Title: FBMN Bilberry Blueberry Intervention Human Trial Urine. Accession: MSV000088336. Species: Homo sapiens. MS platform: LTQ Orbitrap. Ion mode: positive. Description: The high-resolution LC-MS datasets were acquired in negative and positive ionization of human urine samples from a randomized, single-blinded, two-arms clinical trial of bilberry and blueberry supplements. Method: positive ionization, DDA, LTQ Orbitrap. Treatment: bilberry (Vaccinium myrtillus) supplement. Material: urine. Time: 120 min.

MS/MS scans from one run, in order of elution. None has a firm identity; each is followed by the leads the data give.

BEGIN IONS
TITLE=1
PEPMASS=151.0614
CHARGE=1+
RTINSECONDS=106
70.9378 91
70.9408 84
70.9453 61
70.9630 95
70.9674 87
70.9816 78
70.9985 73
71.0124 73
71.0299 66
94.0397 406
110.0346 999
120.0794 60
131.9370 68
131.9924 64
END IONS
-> The ion is C6H7N4O+. A better scan would help confirm this. Confidence 0.90.
Peak formulas, by exact mass: 110.0346 C4H4N3O+ (loss of C2H3N); 94.0397 C4H4N3+ (loss of C2H3NO)

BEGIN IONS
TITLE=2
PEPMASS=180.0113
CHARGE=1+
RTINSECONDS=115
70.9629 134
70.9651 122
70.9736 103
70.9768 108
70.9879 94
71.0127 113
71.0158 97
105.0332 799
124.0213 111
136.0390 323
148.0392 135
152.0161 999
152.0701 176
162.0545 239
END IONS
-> Ion formula probably C8H6NO2S+. Confidence 0.65.
Peak formulas, by exact mass: 152.0161 C7H6NOS+ (loss of CO); 148.0392 C8H6NO2+ (loss of S); 136.0390 C7H6NO2+ (loss of CS); 124.0213 C6H6NS+ (loss of C2O2); 105.0332 C7H5O+ (loss of CHNOS); 71.0127 C3H3O2+

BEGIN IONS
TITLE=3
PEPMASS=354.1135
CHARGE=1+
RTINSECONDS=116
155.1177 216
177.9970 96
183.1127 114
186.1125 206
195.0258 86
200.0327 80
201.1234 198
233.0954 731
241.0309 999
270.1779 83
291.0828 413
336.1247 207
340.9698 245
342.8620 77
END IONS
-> No confident formula. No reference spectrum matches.

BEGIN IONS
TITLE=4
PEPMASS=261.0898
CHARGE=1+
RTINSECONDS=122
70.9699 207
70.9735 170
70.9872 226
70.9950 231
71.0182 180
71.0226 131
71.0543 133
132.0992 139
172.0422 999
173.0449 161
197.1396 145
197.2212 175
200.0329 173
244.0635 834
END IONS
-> Ion formula probably C10H17N2O4S+.

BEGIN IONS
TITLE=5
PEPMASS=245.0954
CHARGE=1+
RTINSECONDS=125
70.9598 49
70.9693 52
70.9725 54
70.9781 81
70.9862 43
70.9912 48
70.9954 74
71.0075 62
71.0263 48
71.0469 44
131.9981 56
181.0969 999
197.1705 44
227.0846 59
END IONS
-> Ion formula probably C10H17N2O3S+. Confidence 0.59.
Possible structures for C10H16N2O3S [M+H]+ (probability): Cyclo(L-Pro-OMet), C[S+]([O-])CCC1NC(=O)C2CCCN2C1=O 0.12; other 0.88
Peak formulas, by exact mass: 227.0846 C10H15N2O2S+ (loss of H2O); 181.0969 C9H13N2O2+ (loss of CH4OS); 70.9954 C3H3S+

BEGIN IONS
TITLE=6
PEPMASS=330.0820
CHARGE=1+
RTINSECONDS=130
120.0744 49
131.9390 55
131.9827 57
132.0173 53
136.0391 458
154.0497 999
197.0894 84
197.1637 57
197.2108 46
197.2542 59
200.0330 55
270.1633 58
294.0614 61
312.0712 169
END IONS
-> The ion is C13H16NO9+. A better scan would help confirm this. Confidence 0.92.
Peak formulas, by exact mass: 312.0712 C13H14NO8+ (loss of H2O); 154.0497 C7H8NO3+; 136.0391 C7H6NO2+

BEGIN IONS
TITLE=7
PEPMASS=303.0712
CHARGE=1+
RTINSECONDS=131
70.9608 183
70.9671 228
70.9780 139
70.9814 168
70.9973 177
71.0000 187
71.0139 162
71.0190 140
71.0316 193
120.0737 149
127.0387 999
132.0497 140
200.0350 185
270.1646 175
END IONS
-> Neutral losses: C6H8O6 to 127.0387. No confident formula. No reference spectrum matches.

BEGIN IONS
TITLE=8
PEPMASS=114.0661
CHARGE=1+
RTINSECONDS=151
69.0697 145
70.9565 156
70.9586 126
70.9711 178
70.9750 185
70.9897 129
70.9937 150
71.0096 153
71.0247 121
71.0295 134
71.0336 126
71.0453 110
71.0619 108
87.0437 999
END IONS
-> Ion formula probably C4H8N3O+. Much of the strong signal is not assigned to this ion.

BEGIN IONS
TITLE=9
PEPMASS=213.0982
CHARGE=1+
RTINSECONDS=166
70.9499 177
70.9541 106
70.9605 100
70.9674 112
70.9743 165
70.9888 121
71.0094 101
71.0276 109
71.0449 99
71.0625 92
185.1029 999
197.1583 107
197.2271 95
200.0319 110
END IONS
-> Neutral losses: CO to 185.1029. No confident formula. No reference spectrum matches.

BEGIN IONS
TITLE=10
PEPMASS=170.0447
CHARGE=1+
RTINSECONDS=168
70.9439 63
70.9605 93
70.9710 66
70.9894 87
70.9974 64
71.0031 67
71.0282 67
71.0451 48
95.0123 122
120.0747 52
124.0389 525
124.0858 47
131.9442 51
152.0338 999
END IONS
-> Ion C7H8NO4+, likely [M+H]+ of C7H7NO4; structure open. A better scan would help confirm this. Confidence 0.84.
Possible structures for C7H7NO4 [M+H]+ (probability): N-(2-furoyl)glycine, O=C(O)CNC(=O)c1ccco1 0.08; 3,5-Dihydroxyanthranilic acid, Nc1c(O)cc(O)cc1C(=O)O 0.03; other 0.89
Peak formulas, by exact mass: 152.0338 C7H6NO3+ (loss of H2O); 124.0389 C6H6NO2+ (loss of CH2O2); 95.0123 C5H3O2+ (loss of C2H5NO2)

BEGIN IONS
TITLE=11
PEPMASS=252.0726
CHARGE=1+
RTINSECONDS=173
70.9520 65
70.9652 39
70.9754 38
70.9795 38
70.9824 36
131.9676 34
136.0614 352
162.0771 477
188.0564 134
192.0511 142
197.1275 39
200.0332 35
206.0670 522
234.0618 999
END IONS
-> Ion C9H10N5O4+, likely [M+H]+ of C9H9N5O4; structure open. A better scan would help confirm this. Confidence 0.79.
Possible structures for C9H9N5O4 [M+H]+ (probability): 2-(9H-purin-6-ylamino)butanedioic acid, O=C(O)CC(Nc1ncnc2[nH]cnc12)C(=O)O 0.27; other 0.73
Peak formulas, by exact mass: 234.0618 C9H8N5O3+ (loss of H2O); 206.0670 C8H8N5O2+ (loss of CH2O2); 192.0511 C7H6N5O2+ (loss of C2H4O2); 188.0564 C8H6N5O+ (loss of CH2O2 + H2O); 162.0771 C7H8N5+ (loss of C2H2O4); 136.0614 C5H6N5+

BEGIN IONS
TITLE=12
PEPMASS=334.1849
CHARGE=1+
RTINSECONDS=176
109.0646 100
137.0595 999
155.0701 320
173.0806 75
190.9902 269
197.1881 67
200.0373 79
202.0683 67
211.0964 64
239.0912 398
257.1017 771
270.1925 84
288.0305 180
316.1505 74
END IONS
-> Ion formula probably C15H28NO7+. Confidence 0.73.
Peak formulas, by exact mass: 257.1017 C12H17O6+ (loss of C3H11NO); 239.0912 C12H15O5+ (loss of C3H13NO2); 173.0806 C8H13O4+; 155.0701 C8H11O3+; 137.0595 C8H9O2+; 109.0646 C7H9O+

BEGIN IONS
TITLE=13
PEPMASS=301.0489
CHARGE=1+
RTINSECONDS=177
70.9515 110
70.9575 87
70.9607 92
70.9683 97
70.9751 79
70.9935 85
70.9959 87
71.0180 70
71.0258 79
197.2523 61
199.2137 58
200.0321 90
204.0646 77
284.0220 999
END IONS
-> Neutral losses: NH3 to 284.0220. Ranked ion formulas (unconfirmed): C11H13N2O6S+ 0.24. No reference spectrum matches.

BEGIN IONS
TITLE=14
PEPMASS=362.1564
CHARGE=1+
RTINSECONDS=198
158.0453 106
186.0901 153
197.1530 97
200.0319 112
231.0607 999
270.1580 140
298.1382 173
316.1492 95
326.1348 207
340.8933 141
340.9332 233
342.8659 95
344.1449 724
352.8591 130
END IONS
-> Ion formula probably C14H24N3O8+. A better scan would help confirm this. Confidence 0.63.
Peak formulas, by exact mass: 344.1449 C14H22N3O7+ (loss of H2O); 326.1348 C14H20N3O6+ (loss of 2 H2O); 316.1492 C13H22N3O6+ (loss of CH2O2); 298.1382 C13H20N3O5+ (loss of CH2O2 + H2O); 231.0607 C8H11N2O6+; 197.1530 C12H21O2+; 186.0901 C12H12NO+; 158.0453 C6H8NO4+

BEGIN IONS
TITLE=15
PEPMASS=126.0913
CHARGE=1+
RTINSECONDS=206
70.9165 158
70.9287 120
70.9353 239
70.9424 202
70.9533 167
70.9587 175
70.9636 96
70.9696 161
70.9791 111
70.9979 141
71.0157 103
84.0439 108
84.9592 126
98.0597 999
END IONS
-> The ion is C7H12NO+. A better scan would help confirm this. Much of the strong signal is not assigned to this ion.

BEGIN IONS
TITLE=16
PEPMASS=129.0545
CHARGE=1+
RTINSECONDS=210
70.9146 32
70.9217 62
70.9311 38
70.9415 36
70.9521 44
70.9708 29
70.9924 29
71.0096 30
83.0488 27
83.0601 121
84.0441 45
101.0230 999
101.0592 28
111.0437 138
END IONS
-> Ion C6H9O3+, likely [M+H]+ of C6H8O3; structure open. Confidence 0.83.
Peak formulas, by exact mass: 111.0437 C6H7O2+ (loss of H2O); 101.0230 C4H5O3+ (loss of C2H4)

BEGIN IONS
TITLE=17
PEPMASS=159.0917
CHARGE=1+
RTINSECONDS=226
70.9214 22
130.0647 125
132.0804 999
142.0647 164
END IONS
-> Ion C10H11N2+, likely [M+H]+ of C10H10N2; structure open. Confidence 0.79.
Possible structures for C10H10N2 [M+H]+ (probability): 1,2,3,4-tetrahydropyrrolo[2,3-b]indole, c1ccc2c3c([nH]c2c1)NCC3 0.15; other 0.85
Peak formulas, by exact mass: 142.0647 C10H8N+ (loss of NH3); 132.0804 C9H10N+ (loss of HCN); 130.0647 C9H8N+ (loss of CH3N)

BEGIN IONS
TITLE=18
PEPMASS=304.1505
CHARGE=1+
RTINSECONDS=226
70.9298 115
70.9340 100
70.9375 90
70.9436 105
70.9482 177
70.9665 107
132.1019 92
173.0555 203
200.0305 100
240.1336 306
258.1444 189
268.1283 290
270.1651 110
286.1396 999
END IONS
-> Ion C12H22N3O6+, likely [M+H]+ of C12H21N3O6; structure open. A better scan would help confirm this. Confidence 0.72.
Peak formulas, by exact mass: 286.1396 C12H20N3O5+ (loss of H2O); 268.1283 C12H18N3O4+ (loss of 2 H2O); 258.1444 C11H20N3O4+ (loss of CH2O2); 240.1336 C11H18N3O3+ (loss of CH2O2 + H2O); 173.0555 C6H9N2O4+; 132.1019 C6H14NO2+

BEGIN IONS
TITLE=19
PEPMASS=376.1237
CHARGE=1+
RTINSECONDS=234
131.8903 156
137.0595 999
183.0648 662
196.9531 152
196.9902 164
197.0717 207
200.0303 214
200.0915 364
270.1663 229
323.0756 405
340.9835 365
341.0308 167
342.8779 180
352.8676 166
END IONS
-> Ion formula probably C15H22NO10+. Much of the strong signal is not assigned to this ion.

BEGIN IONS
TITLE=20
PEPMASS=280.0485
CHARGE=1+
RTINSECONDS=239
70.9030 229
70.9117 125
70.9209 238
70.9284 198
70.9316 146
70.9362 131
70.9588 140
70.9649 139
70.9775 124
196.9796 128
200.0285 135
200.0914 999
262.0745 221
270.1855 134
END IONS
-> Neutral losses: SO3 to 200.0914. No confident formula. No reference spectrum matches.

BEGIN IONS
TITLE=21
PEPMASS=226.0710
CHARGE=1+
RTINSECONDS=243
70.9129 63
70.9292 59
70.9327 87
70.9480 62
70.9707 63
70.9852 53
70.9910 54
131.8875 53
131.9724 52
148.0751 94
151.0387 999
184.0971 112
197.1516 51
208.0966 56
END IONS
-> Ion formula probably C10H12NO5+. Likely class: Carboxylic acids and derivatives. Confidence 0.76.
Peak formulas, by exact mass: 151.0387 C8H7O3+ (loss of C2H5NO2); 148.0751 C9H10NO+ (loss of CH2O4)

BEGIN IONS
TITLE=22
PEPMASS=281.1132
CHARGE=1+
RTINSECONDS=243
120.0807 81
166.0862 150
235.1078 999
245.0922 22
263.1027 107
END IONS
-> Ion C13H17N2O5+, likely [M+H]+ of C13H16N2O5; structure open. A better scan would help confirm this. Confidence 0.75.
Peak formulas, by exact mass: 263.1027 C13H15N2O4+ (loss of H2O); 235.1078 C12H15N2O3+ (loss of CH2O2); 166.0862 C9H12NO2+; 120.0807 C8H10N+

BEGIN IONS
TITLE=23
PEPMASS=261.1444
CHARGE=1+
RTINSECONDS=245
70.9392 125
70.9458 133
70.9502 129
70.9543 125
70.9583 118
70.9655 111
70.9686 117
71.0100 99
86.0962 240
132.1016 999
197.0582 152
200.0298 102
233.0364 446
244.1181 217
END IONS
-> Ion C11H21N2O5+, likely [M+H]+ of C11H20N2O5; structure open. Much of the strong signal is not assigned to this ion.

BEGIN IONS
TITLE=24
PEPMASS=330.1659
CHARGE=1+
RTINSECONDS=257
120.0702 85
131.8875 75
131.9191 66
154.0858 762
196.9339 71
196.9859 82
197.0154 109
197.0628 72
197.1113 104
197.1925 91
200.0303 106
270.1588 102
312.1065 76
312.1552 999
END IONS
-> Ion C14H24N3O6+, likely [M+H]+ of C14H23N3O6; structure open. A better scan would help confirm this. Confidence 0.72.
Peak formulas, by exact mass: 312.1552 C14H22N3O5+ (loss of H2O); 154.0858 C8H12NO2+

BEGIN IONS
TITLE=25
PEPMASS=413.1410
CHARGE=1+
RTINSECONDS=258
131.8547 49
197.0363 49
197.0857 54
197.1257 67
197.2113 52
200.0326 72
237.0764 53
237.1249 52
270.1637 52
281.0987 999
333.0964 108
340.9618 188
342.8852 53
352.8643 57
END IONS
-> [M+H]+ of C15H20N6O8, probably N6-Threonylcarbamoyladenosine, CC(O)C(NC(=O)Nc1ncnc2c1ncn2C1OC(CO)C(O)C1O)C(=O)O. Confidence 0.80.
Possible structures for C15H20N6O8 [M+H]+ (probability): N6-Threonylcarbamoyladenosine, CC(O)C(NC(=O)Nc1ncnc2c1ncn2C1OC(CO)C(O)C1O)C(=O)O 0.80; other 0.20
Peak formulas, by exact mass: 281.0987 C10H13N6O4+; 237.0764 C13H9N4O+

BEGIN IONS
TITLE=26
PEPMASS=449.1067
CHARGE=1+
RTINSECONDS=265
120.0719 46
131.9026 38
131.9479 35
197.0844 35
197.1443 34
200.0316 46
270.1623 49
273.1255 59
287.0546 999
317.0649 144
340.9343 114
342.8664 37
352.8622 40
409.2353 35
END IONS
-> Ion formula probably C21H21O11+. Confidence 0.85.
Peak formulas, by exact mass: 317.0649 C16H13O7+; 287.0546 C15H11O6+

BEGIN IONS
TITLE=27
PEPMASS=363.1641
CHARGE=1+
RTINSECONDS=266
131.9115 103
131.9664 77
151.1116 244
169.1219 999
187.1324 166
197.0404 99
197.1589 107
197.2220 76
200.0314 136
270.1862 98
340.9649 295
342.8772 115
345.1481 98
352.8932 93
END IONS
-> Ion C16H27O9+, likely [M+H]+ of C16H26O9; structure open. Confidence 0.74.
Peak formulas, by exact mass: 187.1324 C10H19O3+; 169.1219 C10H17O2+; 151.1116 C10H15O+

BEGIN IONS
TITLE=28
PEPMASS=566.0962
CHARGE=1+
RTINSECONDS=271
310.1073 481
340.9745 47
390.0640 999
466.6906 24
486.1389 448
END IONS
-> Neutral losses: SO3 to 486.1389, C6H8O6 to 390.0640. No confident formula. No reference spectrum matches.

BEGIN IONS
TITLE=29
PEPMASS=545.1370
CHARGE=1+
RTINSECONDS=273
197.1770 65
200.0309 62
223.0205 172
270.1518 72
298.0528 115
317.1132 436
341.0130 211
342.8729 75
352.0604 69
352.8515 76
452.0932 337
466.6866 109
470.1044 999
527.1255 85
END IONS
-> Ion C21H29N4O9S2+, likely [M+H]+ of C21H28N4O9S2; structure open. A better scan would help confirm this. Confidence 0.81.
Possible structures for C21H28N4O9S2 [M+H]+ (probability): NC(CSSCC(NC(=O)CCC(NC(=O)Cc1ccccc1)C(=O)O)C(=O)NCC(=O)O)C(=O)O (in silico) 0.14; other 0.86
Peak formulas, by exact mass: 527.1255 C21H27N4O8S2+ (loss of H2O); 470.1044 C19H24N3O7S2+ (loss of C2H5NO2); 452.0932 C19H22N3O6S2+ (loss of C2H7NO3); 270.1518 C14H24NO2S+
